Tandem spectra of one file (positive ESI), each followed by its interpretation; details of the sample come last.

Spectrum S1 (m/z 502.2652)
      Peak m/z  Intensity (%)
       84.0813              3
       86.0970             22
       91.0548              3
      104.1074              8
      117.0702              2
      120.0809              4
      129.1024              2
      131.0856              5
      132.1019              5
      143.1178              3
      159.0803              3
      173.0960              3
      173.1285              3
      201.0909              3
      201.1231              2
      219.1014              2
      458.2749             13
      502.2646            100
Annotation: By mass alone: 173.1285 C8H17N2O2+, 159.0803 C11H11O+, 143.1178 C7H15N2O+, 132.1019 C6H14NO2+, 129.1024 C6H13N2O+, 120.0809 C8H10N+, 117.0702 C9H9+, 104.1074 C5H14NO+, 91.0548 C7H7+, 86.0970 C5H12N+, 84.0813 C5H10N+. No confident formula. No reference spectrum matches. RT = 5.4 min

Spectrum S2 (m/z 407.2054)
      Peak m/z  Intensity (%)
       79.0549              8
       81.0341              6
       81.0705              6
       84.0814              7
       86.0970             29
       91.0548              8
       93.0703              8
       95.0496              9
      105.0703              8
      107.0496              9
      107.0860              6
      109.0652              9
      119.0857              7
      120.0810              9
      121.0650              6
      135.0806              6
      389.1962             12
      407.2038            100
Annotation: Precursor loses H2O to 389.1962. By mass alone: 135.0806 C9H11O+, 121.0650 C8H9O+, 120.0810 C8H10N+, 119.0857 C9H11+, 109.0652 C7H9O+, 107.0860 C8H11+, 107.0496 C7H7O+, 105.0703 C8H9+, 95.0496 C6H7O+, 93.0703 C7H9+, 91.0548 C7H7+, 81.0705 C6H9+. No confident formula. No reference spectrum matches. RT = 5.3 min

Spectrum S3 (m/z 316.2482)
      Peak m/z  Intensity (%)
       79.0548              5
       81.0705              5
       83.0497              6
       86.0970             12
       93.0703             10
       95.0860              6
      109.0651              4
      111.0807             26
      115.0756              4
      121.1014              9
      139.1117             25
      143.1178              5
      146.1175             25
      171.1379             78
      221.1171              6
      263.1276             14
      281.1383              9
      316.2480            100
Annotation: Tentative composition C17H34NO4+. Confidence 0.86. RT = 5.0 min.
Fragment ions: m/z 316.2480 C17H34NO4+ precursor; m/z 171.1379 C10H19O2+; m/z 146.1175 C7H16NO2+; m/z 139.1117 C9H15O+; m/z 115.0756 C6H11O2+; m/z 111.0807 C7H11O+; m/z 109.0651 C7H9O+; m/z 95.0860 C7H11+; m/z 93.0703 C7H9+; m/z 86.0970 C5H12N+; m/z 83.0497 C5H7O+; m/z 81.0705 C6H9+; m/z 79.0548 C6H7+

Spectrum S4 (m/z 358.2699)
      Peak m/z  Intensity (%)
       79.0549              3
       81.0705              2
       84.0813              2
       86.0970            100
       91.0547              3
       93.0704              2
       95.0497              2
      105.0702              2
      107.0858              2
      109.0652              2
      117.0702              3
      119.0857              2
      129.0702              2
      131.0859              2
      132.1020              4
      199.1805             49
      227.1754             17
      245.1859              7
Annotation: C18H36N3O4+; most likely C18H35N3O4 as [M+H]+. No structure assigned. Confidence 0.95. RT = 5.0 min.
Chance of each structure for C18H35N3O4 [M+H]+: Leu-leu-leu, CC(C)CC(N)C(=O)NC(CC(C)C)C(=O)NC(CC(C)C)C(=O)O (0.15); Ile-Ile-Ile, CCC(C)C(N)C(=O)NC(C(=O)NC(C(=O)O)C(C)CC)C(C)CC (0.04); not listed (0.81)
Fragment ions: m/z 245.1859 C12H25N2O3+; m/z 227.1754 C12H23N2O2+; m/z 199.1805 C11H23N2O+; m/z 86.0970 C5H12N+

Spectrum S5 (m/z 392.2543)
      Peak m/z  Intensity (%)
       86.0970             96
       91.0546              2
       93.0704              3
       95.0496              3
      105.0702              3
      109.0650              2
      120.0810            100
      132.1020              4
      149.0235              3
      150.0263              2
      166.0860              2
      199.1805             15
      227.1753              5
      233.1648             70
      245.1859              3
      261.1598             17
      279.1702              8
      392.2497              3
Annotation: Tentatively Phe-Leu-Ile, CCC(C)C(NC(=O)C(CC(C)C)NC(=O)C(N)Cc1ccccc1)C(=O)O or a related isomer (C21H33N3O4, [M+H]+). Likely class: Polypeptides. Confidence 0.52. RT = 5.5 min.
Fragment ions: m/z 279.1702 C15H23N2O3+; m/z 261.1598 C15H21N2O2+; m/z 233.1648 C14H21N2O+; m/z 227.1753 C12H23N2O2+; m/z 199.1805 C11H23N2O+; m/z 120.0810 C8H10N+; m/z 86.0970 C5H12N+

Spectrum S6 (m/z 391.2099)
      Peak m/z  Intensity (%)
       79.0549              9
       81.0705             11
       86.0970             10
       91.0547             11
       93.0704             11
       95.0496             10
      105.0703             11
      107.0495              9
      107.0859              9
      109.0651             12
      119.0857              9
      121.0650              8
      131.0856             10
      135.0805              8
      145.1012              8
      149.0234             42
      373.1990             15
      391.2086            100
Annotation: Precursor loses H2O to 373.1990. By mass alone: 135.0805 C9H11O+, 121.0650 C8H9O+, 119.0857 C9H11+, 109.0651 C7H9O+, 107.0859 C8H11+, 107.0495 C7H7O+, 105.0703 C8H9+, 95.0496 C6H7O+, 93.0704 C7H9+, 91.0547 C7H7+. No confident formula. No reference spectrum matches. RT = 6.2 min

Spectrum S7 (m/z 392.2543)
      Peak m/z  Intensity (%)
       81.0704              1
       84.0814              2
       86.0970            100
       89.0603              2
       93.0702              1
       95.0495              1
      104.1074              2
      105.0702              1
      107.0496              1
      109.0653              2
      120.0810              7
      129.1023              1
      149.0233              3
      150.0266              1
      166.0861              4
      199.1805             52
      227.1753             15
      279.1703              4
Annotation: Tentatively Leu-Leu-Phe, CC(C)CC(N)C(=O)NC(CC(C)C)C(=O)NC(Cc1ccccc1)C(=O)O or a related isomer (C21H33N3O4, [M+H]+). Likely class: Polypeptides. Confidence 0.52. RT = 5.1 min.
Chance of each structure for C21H33N3O4 [M+H]+: Leu-Leu-Phe, CC(C)CC(N)C(=O)NC(CC(C)C)C(=O)NC(Cc1ccccc1)C(=O)O (0.21); Ile-Leu-Phe, CCC(C)C(N)C(=O)NC(CC(C)C)C(=O)NC(Cc1ccccc1)C(=O)O (0.05); Leu-Ile-Phe, CCC(C)C(NC(=O)C(N)CC(C)C)C(=O)NC(Cc1ccccc1)C(=O)O (0.05); Ile-Ile-Phe, CCC(C)C(N)C(=O)NC(C(=O)NC(Cc1ccccc1)C(=O)O)C(C)CC (0.04); not listed (0.65)
Fragment ions: m/z 227.1753 C12H23N2O2+; m/z 199.1805 C11H23N2O+; m/z 120.0810 C8H10N+; m/z 86.0970 C5H12N+

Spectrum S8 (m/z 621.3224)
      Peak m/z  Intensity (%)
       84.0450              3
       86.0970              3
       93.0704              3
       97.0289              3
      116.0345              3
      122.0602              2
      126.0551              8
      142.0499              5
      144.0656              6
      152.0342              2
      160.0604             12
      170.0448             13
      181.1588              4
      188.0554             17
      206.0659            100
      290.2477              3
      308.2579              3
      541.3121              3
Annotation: By mass alone: 170.0448 C7H8NO4+, 160.0604 C6H10NO4+, 144.0656 C6H10NO3+, 142.0499 C6H8NO3+, 126.0551 C6H8NO2+. No confident formula. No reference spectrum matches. RT = 5.9 min

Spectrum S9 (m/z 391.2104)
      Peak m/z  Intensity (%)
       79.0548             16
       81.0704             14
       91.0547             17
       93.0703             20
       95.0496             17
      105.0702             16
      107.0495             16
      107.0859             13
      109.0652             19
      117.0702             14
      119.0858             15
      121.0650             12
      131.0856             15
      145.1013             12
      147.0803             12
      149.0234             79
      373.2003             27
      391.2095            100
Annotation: Precursor loses H2O to 373.2003. By mass alone: 121.0650 C8H9O+, 119.0858 C9H11+, 117.0702 C9H9+, 109.0652 C7H9O+, 107.0859 C8H11+, 107.0495 C7H7O+, 105.0702 C8H9+, 95.0496 C6H7O+, 93.0703 C7H9+, 91.0547 C7H7+, 81.0704 C6H9+. No confident formula. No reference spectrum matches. RT = 5.9 min

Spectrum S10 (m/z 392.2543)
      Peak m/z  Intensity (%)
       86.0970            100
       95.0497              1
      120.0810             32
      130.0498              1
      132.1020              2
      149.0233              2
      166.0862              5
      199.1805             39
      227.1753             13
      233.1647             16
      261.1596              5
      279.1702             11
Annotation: Tentatively Leu-Ile-Phe, CCC(C)C(NC(=O)C(N)CC(C)C)C(=O)NC(Cc1ccccc1)C(=O)O or a related isomer (C21H33N3O4, [M+H]+). Likely class: Polypeptides. Confidence 0.52. RT = 5.3 min.
Chance of each structure for C21H33N3O4 [M+H]+: Leu-Leu-Phe, CC(C)CC(N)C(=O)NC(CC(C)C)C(=O)NC(Cc1ccccc1)C(=O)O (0.14); Ile-Leu-Phe, CCC(C)C(N)C(=O)NC(CC(C)C)C(=O)NC(Cc1ccccc1)C(=O)O (0.05); Ile-Ile-Phe, CCC(C)C(N)C(=O)NC(C(=O)NC(Cc1ccccc1)C(=O)O)C(C)CC (0.04); Leu-Ile-Phe, CCC(C)C(NC(=O)C(N)CC(C)C)C(=O)NC(Cc1ccccc1)C(=O)O (0.03); not listed (0.74)
Fragment ions: m/z 279.1702 C15H23N2O3+; m/z 261.1596 C15H21N2O2+; m/z 233.1647 C14H21N2O+; m/z 227.1753 C12H23N2O2+; m/z 199.1805 C11H23N2O+; m/z 166.0862 C9H12NO2+; m/z 120.0810 C8H10N+; m/z 86.0970 C5H12N+

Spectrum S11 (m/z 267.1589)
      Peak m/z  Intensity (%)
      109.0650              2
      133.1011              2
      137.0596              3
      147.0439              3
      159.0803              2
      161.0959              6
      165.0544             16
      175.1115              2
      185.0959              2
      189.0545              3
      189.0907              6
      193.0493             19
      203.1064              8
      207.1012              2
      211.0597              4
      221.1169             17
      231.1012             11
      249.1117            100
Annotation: The ion is C15H23O4+. This scan alone may not settle the call. Some main peaks are unassigned, so the spectrum may be mixed. RT = 5.8 min

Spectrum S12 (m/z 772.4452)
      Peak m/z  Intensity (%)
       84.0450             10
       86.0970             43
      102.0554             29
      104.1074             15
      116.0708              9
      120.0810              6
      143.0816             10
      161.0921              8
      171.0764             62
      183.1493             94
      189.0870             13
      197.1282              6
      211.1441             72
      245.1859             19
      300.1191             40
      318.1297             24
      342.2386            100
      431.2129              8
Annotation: By mass alone: 171.0764 C7H11N2O3+, 161.0921 C6H13N2O3+, 143.0816 C6H11N2O2+, 120.0810 C8H10N+, 116.0708 C5H10NO2+, 104.1074 C5H14NO+, 102.0554 C4H8NO2+, 86.0970 C5H12N+, 84.0450 C4H6NO+. No confident formula. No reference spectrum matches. RT = 5.8 min

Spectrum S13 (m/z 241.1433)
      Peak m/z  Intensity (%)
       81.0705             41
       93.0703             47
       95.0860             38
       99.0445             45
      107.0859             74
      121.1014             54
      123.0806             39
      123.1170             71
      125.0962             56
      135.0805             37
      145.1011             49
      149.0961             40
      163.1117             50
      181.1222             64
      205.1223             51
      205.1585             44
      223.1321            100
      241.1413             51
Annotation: Precursor loses H2O to 223.1321, 2 H2O to 205.1223, C2H4O2 to 181.1222, C6H10O4 to 95.0860. By mass alone: 163.1117 C11H15O+, 149.0961 C10H13O+, 135.0805 C9H11O+, 125.0962 C8H13O+, 123.1170 C9H15+, 107.0859 C8H11+, 99.0445 C5H7O2+, 95.0860 C7H11+, 93.0703 C7H9+, 81.0705 C6H9+. No confident formula. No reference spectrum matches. RT = 5.0 min

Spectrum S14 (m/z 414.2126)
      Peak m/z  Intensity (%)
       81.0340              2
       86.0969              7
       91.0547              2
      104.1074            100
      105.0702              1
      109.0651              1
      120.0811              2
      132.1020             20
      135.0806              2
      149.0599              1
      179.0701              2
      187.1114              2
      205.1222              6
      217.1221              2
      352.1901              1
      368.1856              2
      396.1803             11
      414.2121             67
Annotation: Tentative composition C20H32NO8+. Another ion of the same compound would help confirm this. Confidence 0.57. RT = 5.5 min.
Fragment ions: m/z 414.2121 C20H32NO8+ precursor; m/z 205.1222 C13H17O2+; m/z 132.1020 C6H14NO2+; m/z 104.1074 C5H14NO+; m/z 86.0969 C5H12N+

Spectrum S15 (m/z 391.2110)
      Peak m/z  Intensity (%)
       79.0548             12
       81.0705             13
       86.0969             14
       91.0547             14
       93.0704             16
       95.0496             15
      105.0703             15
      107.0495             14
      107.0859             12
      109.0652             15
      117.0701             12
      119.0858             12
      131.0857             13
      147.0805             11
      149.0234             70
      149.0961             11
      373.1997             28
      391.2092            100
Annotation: By mass alone: 149.0961 C10H13O+, 119.0858 C9H11+, 117.0701 C9H9+, 109.0652 C7H9O+, 107.0859 C8H11+, 107.0495 C7H7O+, 105.0703 C8H9+, 95.0496 C6H7O+, 93.0704 C7H9+, 91.0547 C7H7+, 86.0969 C5H12N+. No confident formula. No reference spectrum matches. RT = 5.8 min

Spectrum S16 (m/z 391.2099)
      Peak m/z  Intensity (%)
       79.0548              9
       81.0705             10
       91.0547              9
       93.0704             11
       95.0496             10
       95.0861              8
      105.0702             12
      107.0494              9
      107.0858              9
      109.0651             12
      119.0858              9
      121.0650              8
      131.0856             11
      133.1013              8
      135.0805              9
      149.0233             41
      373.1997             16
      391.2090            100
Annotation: Tentative composition C20H32NaO6+. Another ion of the same compound would help confirm this. Confidence 0.65. RT = 6.4 min.
Fragment ions: m/z 391.2090 C20H32NaO6+ precursor; m/z 373.1997 C20H30NaO5+ (loss of H2O); m/z 149.0233 C8H5O3+; m/z 135.0805 C9H11O+; m/z 121.0650 C8H9O+; m/z 119.0858 C9H11+; m/z 109.0651 C7H9O+; m/z 107.0858 C8H11+; m/z 107.0494 C7H7O+; m/z 105.0702 C8H9+; m/z 95.0861 C7H11+; m/z 95.0496 C6H7O+; m/z 93.0704 C7H9+; m/z 91.0547 C7H7+; m/z 81.0705 C6H9+; m/z 79.0548 C6H7+

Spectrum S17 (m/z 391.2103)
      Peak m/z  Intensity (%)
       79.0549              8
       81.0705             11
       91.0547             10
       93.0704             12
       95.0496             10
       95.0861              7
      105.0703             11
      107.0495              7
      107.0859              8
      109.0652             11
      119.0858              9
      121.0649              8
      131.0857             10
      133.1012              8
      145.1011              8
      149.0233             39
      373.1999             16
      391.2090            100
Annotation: Tentative composition C20H32NaO6+. Another ion of the same compound would help confirm this. Confidence 0.64. RT = 6.5 min.
Fragment ions: m/z 391.2090 C20H32NaO6+ precursor; m/z 373.1999 C20H30NaO5+ (loss of H2O); m/z 149.0233 C8H5O3+; m/z 121.0649 C8H9O+; m/z 119.0858 C9H11+; m/z 109.0652 C7H9O+; m/z 107.0859 C8H11+; m/z 107.0495 C7H7O+; m/z 105.0703 C8H9+; m/z 95.0861 C7H11+; m/z 95.0496 C6H7O+; m/z 93.0704 C7H9+; m/z 91.0547 C7H7+; m/z 81.0705 C6H9+; m/z 79.0549 C6H7+

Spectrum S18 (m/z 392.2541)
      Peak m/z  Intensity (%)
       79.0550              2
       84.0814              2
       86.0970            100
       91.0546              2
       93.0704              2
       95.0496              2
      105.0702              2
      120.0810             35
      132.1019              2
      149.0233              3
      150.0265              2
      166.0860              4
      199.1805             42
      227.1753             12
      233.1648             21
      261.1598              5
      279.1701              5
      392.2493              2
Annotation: Tentatively Leu-Leu-Phe, CC(C)CC(N)C(=O)NC(CC(C)C)C(=O)NC(Cc1ccccc1)C(=O)O or a related isomer (C21H33N3O4, [M+H]+). Likely class: Polypeptides. Confidence 0.52. RT = 5.4 min.
Chance of each structure for C21H33N3O4 [M+H]+: Leu-Leu-Phe, CC(C)CC(N)C(=O)NC(CC(C)C)C(=O)NC(Cc1ccccc1)C(=O)O (0.21); Ile-Leu-Phe, CCC(C)C(N)C(=O)NC(CC(C)C)C(=O)NC(Cc1ccccc1)C(=O)O (0.05); Leu-Ile-Phe, CCC(C)C(NC(=O)C(N)CC(C)C)C(=O)NC(Cc1ccccc1)C(=O)O (0.05); Ile-Ile-Phe, CCC(C)C(N)C(=O)NC(C(=O)NC(Cc1ccccc1)C(=O)O)C(C)CC (0.04); not listed (0.65)
Fragment ions: m/z 279.1701 C15H23N2O3+; m/z 261.1598 C15H21N2O2+; m/z 233.1648 C14H21N2O+; m/z 227.1753 C12H23N2O2+; m/z 199.1805 C11H23N2O+; m/z 166.0860 C9H12NO2+; m/z 120.0810 C8H10N+; m/z 86.0970 C5H12N+

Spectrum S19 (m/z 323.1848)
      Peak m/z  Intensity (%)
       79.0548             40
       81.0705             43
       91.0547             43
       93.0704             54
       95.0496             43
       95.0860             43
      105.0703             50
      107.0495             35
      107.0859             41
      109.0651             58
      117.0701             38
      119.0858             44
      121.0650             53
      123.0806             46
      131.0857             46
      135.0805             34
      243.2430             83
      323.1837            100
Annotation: Tentative composition C18H27O5+. Confidence 0.76. RT = 6.0 min.
Fragment ions: m/z 323.1837 C18H27O5+ precursor; m/z 135.0805 C9H11O+; m/z 121.0650 C8H9O+; m/z 119.0858 C9H11+; m/z 117.0701 C9H9+; m/z 109.0651 C7H9O+; m/z 107.0859 C8H11+; m/z 107.0495 C7H7O+; m/z 105.0703 C8H9+; m/z 95.0860 C7H11+; m/z 95.0496 C6H7O+; m/z 93.0704 C7H9+; m/z 91.0547 C7H7+; m/z 81.0705 C6H9+; m/z 79.0548 C6H7+

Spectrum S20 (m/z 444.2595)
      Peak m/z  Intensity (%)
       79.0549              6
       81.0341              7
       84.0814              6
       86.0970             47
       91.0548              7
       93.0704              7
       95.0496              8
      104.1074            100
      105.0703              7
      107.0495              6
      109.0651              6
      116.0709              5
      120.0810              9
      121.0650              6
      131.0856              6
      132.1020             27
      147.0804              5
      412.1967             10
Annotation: Ranked ion formulas (unconfirmed): C23H42NO3S2+ 0.57; C22H38NO8+ 0.41. If right, neutral C23H41NO3S2, [M+H]+. Under C23H42NO3S2+: fragments: 147.0804 C10H11O+, 132.1020 C6H14NO2+, 121.0650 C8H9O+, 120.0810 C8H10N+, 116.0709 C5H10NO2+, 109.0651 C7H9O+, 107.0495 C7H7O+, 105.0703 C8H9+, 104.1074 C5H14NO+, 95.0496 C6H7O+, 93.0704 C7H9+, 91.0548 C7H7+, 86.0970 C5H12N+, 84.0814 C5H10N+, 81.0341 C5H5O+, 79.0549 C6H7+. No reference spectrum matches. RT = 5.3 min

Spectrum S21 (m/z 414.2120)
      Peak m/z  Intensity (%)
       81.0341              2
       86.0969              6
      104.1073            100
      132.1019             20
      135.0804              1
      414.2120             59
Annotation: By mass alone: 132.1019 C6H14NO2+, 104.1073 C5H14NO+, 86.0969 C5H12N+. Ranked ion formulas (unconfirmed): C20H32NO8+ 0.89. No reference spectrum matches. RT = 5.4 min

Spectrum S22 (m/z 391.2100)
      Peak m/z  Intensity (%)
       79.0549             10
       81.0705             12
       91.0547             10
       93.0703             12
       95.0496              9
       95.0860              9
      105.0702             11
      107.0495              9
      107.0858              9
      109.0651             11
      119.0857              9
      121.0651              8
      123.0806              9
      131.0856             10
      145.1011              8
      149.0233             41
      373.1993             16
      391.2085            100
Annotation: Precursor loses H2O to 373.1993. By mass alone: 121.0651 C8H9O+, 119.0857 C9H11+, 109.0651 C7H9O+, 107.0858 C8H11+, 107.0495 C7H7O+, 105.0702 C8H9+, 95.0860 C7H11+, 95.0496 C6H7O+, 93.0703 C7H9+, 91.0547 C7H7+. No confident formula. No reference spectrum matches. RT = 6.3 min

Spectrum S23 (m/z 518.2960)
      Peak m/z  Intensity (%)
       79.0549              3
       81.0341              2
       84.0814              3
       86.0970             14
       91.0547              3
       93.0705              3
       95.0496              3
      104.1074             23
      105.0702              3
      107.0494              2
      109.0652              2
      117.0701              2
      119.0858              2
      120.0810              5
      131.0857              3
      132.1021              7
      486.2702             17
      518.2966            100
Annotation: Precursor loses CH4O to 486.2702. Ranked ion formulas (unconfirmed): C25H44NO10+ 0.80. Under C25H44NO10+: fragment formulas: 486.2702 C24H40NO9+, 119.0858 C9H11+, 117.0701 C9H9+, 109.0652 C7H9O+, 107.0494 C7H7O+, 105.0702 C8H9+, 95.0496 C6H7O+, 93.0705 C7H9+, 91.0547 C7H7+, 81.0341 C5H5O+, 79.0549 C6H7+. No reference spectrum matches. RT = 5.5 min

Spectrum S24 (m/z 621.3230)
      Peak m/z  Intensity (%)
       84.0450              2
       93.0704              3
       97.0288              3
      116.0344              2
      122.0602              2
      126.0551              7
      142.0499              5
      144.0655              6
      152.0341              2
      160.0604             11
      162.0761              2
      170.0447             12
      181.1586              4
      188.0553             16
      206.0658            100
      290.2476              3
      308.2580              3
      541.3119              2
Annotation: By mass alone: 170.0447 C7H8NO4+, 160.0604 C6H10NO4+, 144.0655 C6H10NO3+, 126.0551 C6H8NO2+. No confident formula. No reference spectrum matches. RT = 6.0 min

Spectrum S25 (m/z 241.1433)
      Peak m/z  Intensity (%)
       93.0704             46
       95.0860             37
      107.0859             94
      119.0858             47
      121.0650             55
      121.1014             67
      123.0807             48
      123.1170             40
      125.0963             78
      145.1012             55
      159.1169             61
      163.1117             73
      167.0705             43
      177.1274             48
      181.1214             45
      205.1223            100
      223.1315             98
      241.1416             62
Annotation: Precursor loses 2 H2O to 205.1223, CH2O2 + H2O to 177.1274, C6H10O4 to 95.0860. By mass alone: 167.0705 C9H11O3+, 163.1117 C11H15O+, 125.0963 C8H13O+, 123.1170 C9H15+, 121.0650 C8H9O+, 119.0858 C9H11+, 107.0859 C8H11+, 95.0860 C7H11+, 93.0704 C7H9+. No confident formula. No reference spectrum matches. RT = 5.3 min

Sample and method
Source given for the study: environmental samples
Acquired on: Q Exactive
Sample metadata: extract: PPL solid-phase extraction; material: seawater dissolved organic matter; setting: sea foam
Title: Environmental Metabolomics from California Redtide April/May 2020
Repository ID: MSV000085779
